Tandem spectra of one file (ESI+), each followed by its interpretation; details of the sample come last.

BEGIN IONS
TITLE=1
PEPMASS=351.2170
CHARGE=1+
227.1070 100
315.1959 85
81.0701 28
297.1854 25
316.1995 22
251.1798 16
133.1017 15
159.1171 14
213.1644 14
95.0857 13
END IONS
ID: C20H31O5+; most likely C20H30O5 as [M+H]+. No structure assigned. Elutes at 3.0 min.
Peaks:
  m/z 315.1959 C20H27O3+
  m/z 297.1854 C20H25O2+
  m/z 251.1798 C19H23+
  m/z 213.1644 C16H21+
  m/z 159.1171 C12H15+
  m/z 133.1017 C10H13+
  m/z 95.0857 C7H11+
  m/z 81.0701 C6H9+

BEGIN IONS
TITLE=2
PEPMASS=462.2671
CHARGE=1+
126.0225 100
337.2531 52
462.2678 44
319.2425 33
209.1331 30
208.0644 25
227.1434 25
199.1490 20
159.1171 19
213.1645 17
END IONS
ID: Ion formula probably C26H40NO4S+. May be an in-source fragment. Elutes at 3.0 min.
Peaks:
  m/z 462.2678 precursor
  m/z 337.2531 C24H33O+
  m/z 319.2425 C24H31+
  m/z 227.1434 C16H19O+
  m/z 213.1645 C16H21+
  m/z 209.1331 C16H17+
  m/z 208.0644 C7H14NO4S+
  m/z 199.1490 C15H19+
  m/z 159.1171 C12H15+
  m/z 126.0225 C2H8NO3S+

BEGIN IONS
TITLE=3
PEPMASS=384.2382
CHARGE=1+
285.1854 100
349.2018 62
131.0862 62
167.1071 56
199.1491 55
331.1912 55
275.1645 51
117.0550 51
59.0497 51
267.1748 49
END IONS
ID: Ion formula probably C20H34NO6+. Elutes at 3.0 min.
Peaks:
  m/z 349.2018 C20H29O5+
  m/z 331.1912 C20H27O4+
  m/z 285.1854 C19H25O2+
  m/z 275.1645 C17H23O3+
  m/z 267.1748 C19H23O+
  m/z 199.1491 C15H19+
  m/z 167.1071 C10H15O2+
  m/z 131.0862 C10H11+
  m/z 117.0550 C5H9O3+
  m/z 59.0497 C3H7O+

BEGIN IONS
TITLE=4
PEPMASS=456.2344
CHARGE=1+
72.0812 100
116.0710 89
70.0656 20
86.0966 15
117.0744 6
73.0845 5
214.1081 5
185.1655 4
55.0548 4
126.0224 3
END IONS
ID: Candidate ion formulas, none certain: C21H34N3O8+ (88% of fragment height). The first would be C21H33N3O8 as [M+H]+. Assuming C21H34N3O8+: peaks explained: 214.1081 C10H16NO4+, 116.0710 C5H10NO2+, 86.0966 C5H12N+, 72.0812 C4H10N+, 70.0656 C4H8N+. Elutes at 3.0 min.

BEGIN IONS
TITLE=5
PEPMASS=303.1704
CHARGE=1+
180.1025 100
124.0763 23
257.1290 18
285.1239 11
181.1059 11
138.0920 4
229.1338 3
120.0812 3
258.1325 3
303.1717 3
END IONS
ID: Ion formula probably C17H23N2O3+. Elutes at 3.0 min.
Peaks:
  m/z 303.1717 precursor
  m/z 257.1290 C15H17N2O2+
  m/z 180.1025 C10H14NO2+
  m/z 138.0920 C8H12NO+
  m/z 124.0763 C7H10NO+

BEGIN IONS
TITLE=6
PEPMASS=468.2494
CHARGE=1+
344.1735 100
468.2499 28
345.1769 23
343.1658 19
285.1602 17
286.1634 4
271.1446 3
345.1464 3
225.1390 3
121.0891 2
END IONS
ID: Candidate ion formulas, none certain: C26H34N3O5+ (85% of fragment height). Elutes at 3.0 min.

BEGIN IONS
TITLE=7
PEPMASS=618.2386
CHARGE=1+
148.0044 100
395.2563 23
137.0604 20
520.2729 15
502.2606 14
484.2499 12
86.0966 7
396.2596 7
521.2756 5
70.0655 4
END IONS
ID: Tentatively 3-Sulfocholyltaurine, CC(CCC(=O)NCCS(=O)(=O)O)C1CCC2C3C(O)CC4CC(OS(=O)(=O)O)CCC4(C)C3CC(O)C12C or a related isomer (C26H45NO10S2, [M+Na]+). Likely class: Steroids and steroid derivatives. Elutes at 3.0 min.
Peaks:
  m/z 520.2729 C26H43NNaO6S+
  m/z 148.0044 C2H7NNaO3S+
  m/z 137.0604 C8H9O2+
  m/z 86.0966 C5H12N+
  m/z 70.0655 C4H8N+
Chance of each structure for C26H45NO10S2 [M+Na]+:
  3-Sulfocholyltaurine, CC(CCC(=O)NCCS(=O)(=O)O)C1CCC2C3C(O)CC4CC(OS(=O)(=O)O)CCC4(C)C3CC(O)C12C, p=0.14
  CC(CCC(=O)NCCS(=O)(=O)O)C1CCC2C3C(OS(=O)(=O)O)CC4CC(O)CCC4(C)C3CC(O)C12C, p=0.09
  CC(CCC(=O)NCCS(=O)(=O)O)C1CCC2C3C(OS(=O)(=O)O)C(O)C4CC(O)CCC4(C)C3CCC12C, p=0.07
  something else, p=0.70

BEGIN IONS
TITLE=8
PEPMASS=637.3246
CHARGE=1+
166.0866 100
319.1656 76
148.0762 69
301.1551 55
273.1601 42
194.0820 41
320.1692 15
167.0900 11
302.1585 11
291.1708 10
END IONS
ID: Ion formula probably C34H45N4O8+. Elutes at 2.9 min.
Peaks:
  m/z 319.1656 C17H23N2O4+
  m/z 301.1551 C17H21N2O3+
  m/z 291.1708 C16H23N2O3+
  m/z 273.1601 C16H21N2O2+
  m/z 194.0820 C10H12NO3+
  m/z 166.0866 C9H12NO2+
  m/z 148.0762 C9H10NO+

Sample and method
Organism or sample type: Mus musculus
Mass spectrometer: Q Exactive
Study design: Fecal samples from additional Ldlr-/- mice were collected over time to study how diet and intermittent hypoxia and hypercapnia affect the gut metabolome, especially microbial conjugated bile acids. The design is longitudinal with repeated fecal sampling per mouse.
Material: feces
Data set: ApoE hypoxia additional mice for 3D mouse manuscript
Keywords: bile acids, murine
